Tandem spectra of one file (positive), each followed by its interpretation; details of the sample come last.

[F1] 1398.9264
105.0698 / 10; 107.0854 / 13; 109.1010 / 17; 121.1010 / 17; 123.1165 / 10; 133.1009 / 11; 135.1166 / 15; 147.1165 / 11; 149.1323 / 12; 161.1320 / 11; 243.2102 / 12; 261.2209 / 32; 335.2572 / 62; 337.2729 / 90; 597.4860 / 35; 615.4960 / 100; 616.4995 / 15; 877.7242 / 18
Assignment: Small ions: 161.1320 C12H17+, 149.1323 C11H17+, 147.1165 C11H15+, 135.1166 C10H15+, 133.1009 C10H13+, 123.1165 C9H15+, 109.1010 C8H13+, 107.0854 C8H11+, 105.0698 C8H9+. Elutes at 12.0 min.

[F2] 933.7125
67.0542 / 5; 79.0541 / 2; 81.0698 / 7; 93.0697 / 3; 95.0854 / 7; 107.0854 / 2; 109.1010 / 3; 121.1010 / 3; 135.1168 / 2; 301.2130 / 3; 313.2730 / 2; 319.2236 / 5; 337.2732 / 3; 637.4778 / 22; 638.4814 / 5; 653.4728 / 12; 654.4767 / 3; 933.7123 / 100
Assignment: Tentative composition C57H98NaO8+. Elutes at 12.0 min.
Assigned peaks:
  67.0542: C5H7+
  79.0541: C6H7+
  81.0698: C6H9+
  93.0697: C7H9+
  95.0854: C7H11+
  107.0854: C8H11+
  109.1010: C8H13+
  135.1168: C10H15+
  301.2130: C18H30NaO2+
  313.2730: C19H37O3+
  319.2236: C18H32NaO3+
  337.2732: C21H37O3+
  637.4778: C39H66NaO5+
  653.4728: C39H66NaO6+
  933.7123: C57H98NaO8+ (precursor)

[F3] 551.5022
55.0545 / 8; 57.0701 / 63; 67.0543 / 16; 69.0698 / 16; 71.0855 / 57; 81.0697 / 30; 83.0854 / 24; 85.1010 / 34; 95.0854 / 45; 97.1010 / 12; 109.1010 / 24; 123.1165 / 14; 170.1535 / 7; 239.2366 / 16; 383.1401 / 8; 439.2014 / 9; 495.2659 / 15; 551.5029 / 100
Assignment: Tentative composition C35H67O4+. Elutes at 12.1 min.
Assigned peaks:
  55.0545: C4H7+
  57.0701: C4H9+
  67.0543: C5H7+
  69.0698: C5H9+
  71.0855: C5H11+
  81.0697: C6H9+
  83.0854: C6H11+
  85.1010: C6H13+
  95.0854: C7H11+
  97.1010: C7H13+
  109.1010: C8H13+
  123.1165: C9H15+
  239.2366: C16H31O+
  551.5029: C35H67O4+ (precursor)

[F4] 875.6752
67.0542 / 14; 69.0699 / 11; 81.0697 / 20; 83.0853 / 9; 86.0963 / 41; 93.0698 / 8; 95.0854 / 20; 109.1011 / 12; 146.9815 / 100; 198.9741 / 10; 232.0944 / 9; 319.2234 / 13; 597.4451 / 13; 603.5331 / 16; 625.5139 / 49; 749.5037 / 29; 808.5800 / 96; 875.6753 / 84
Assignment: Small ions: 109.1011 C8H13+, 95.0854 C7H11+, 93.0698 C7H9+, 86.0963 C5H12N+, 83.0853 C6H11+, 81.0697 C6H9+, 69.0699 C5H9+, 67.0542 C5H7+. Elutes at 12.1 min.

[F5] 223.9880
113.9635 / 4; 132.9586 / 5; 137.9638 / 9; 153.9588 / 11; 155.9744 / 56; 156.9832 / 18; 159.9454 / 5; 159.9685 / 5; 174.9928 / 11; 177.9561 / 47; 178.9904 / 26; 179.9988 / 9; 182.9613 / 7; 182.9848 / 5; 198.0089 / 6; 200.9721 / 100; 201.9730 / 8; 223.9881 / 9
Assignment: Likely inorganic or metal-containing ion. Elutes at 12.1 min.

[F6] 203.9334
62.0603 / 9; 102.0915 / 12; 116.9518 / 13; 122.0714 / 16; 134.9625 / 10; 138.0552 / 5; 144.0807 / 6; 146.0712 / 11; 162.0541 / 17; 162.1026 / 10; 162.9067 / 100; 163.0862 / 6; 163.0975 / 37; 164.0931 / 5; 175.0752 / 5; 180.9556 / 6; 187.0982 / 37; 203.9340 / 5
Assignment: No annotation. Elutes at 12.1 min.

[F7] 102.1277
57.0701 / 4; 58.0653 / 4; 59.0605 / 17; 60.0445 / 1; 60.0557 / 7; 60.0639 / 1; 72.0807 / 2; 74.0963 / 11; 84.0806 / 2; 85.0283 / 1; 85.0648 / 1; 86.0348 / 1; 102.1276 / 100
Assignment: Composition C6H16N+; not identified further. Elutes at 12.1 min.

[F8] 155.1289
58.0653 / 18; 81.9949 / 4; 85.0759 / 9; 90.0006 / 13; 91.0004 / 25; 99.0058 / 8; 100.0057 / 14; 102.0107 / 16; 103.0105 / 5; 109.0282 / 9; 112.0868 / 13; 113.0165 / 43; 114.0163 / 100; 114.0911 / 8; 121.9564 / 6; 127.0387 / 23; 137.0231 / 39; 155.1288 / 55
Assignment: Composition C7H15N4+; not identified further. This scan alone may not settle the call. Some main peaks are unassigned, so the spectrum may be mixed. Elutes at 12.1 min.

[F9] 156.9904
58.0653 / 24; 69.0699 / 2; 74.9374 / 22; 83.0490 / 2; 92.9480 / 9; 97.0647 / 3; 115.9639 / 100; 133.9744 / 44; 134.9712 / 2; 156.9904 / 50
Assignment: Likely inorganic or metal-containing ion. Elutes at 12.1 min.

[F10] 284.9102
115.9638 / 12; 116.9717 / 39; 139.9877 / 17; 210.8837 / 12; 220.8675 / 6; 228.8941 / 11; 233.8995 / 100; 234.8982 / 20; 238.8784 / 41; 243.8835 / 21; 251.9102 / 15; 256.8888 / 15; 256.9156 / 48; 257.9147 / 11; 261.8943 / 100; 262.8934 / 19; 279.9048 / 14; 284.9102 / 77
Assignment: Likely inorganic or metal-containing ion. Elutes at 12.1 min.

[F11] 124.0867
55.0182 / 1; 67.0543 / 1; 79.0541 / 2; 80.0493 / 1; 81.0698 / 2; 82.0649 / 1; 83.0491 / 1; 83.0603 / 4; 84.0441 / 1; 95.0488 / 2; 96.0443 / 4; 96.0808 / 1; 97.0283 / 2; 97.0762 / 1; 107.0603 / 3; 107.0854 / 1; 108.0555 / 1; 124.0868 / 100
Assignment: Composition C6H10N3+; not identified further. Elutes at 12.1 min.

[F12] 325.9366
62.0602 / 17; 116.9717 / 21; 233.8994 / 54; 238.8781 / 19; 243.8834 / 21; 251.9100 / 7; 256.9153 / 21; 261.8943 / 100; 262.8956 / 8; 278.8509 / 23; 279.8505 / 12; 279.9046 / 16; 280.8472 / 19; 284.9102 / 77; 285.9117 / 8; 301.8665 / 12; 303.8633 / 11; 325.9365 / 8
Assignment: Likely inorganic or metal-containing ion. Elutes at 12.1 min.

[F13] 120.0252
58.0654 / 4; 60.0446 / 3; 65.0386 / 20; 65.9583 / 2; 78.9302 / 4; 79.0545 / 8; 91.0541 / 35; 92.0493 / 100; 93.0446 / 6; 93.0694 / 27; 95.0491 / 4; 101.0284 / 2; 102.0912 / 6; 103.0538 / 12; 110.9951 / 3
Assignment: No confident match or formula. Elutes at 12.1 min.

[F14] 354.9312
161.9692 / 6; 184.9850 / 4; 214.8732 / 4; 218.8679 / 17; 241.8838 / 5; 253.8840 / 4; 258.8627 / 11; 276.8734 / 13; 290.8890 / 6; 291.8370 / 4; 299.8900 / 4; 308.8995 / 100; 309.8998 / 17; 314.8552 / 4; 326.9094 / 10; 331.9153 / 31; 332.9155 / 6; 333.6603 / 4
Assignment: Likely inorganic or metal-containing ion. Elutes at 12.1 min.

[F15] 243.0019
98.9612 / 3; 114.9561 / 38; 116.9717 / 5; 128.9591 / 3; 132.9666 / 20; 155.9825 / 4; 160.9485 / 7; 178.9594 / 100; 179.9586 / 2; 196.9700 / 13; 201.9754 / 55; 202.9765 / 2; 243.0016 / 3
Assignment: Likely inorganic or metal-containing ion. Elutes at 12.1 min.

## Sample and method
Organism or sample type: Alternaria
MS platform: Q Exactive
Study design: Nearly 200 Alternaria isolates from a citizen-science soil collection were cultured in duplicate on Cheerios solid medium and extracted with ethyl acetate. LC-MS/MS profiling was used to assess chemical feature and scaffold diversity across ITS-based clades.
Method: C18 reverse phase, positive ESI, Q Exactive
Time: 3 weeks
Extract: ethyl acetate
Material: fungal culture extract
Title: Chemical and Genetic Fungal Diversity
Accession: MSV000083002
